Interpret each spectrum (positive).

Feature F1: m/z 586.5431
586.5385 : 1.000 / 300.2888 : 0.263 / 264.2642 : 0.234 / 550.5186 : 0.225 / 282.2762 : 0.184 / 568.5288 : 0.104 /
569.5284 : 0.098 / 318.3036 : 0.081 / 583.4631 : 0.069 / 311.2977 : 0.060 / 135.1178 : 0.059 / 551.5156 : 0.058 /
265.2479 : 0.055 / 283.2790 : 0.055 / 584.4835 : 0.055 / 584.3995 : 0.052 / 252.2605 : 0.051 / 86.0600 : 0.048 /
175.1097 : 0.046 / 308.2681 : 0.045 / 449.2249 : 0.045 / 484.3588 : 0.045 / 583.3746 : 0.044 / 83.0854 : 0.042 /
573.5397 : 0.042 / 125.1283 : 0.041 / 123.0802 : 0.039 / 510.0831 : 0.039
Low-mass fragments fit 123.0802 C8H11O+, 86.0600 C4H8NO+, 83.0854 C6H11+. Retention 761 s.

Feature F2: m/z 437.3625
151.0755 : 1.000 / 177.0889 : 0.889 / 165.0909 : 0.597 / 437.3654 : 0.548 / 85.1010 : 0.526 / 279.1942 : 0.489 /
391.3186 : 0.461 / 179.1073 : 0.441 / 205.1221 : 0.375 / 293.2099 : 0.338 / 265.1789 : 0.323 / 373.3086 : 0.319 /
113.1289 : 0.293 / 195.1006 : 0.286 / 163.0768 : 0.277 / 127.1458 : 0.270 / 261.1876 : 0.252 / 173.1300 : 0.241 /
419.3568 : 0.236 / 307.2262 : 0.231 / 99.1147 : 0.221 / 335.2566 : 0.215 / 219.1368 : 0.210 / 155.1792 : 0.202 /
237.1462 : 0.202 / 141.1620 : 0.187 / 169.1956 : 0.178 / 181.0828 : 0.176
Low-mass fragments fit 169.1956 C12H25+, 155.1792 C11H23+, 151.0755 C9H11O2+, 85.1010 C6H13+. Retention 762 s.

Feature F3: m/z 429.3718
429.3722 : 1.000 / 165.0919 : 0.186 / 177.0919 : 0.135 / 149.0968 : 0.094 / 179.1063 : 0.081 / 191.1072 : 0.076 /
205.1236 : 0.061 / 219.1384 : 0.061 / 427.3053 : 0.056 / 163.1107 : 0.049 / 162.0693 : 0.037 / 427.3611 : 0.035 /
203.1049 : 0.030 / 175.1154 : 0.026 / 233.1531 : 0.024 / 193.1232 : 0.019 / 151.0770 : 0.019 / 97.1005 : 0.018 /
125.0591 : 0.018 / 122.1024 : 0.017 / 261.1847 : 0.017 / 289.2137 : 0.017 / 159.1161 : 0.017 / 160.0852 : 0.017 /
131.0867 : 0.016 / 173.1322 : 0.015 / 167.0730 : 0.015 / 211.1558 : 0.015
Ion formula C29H49O2+; adduct and structure open. A better scan would help confirm this. Retention 763 s.

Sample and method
Species: Mus musculus
Mass spectrometer: maXis
Health: autism spectrum disorder model
Data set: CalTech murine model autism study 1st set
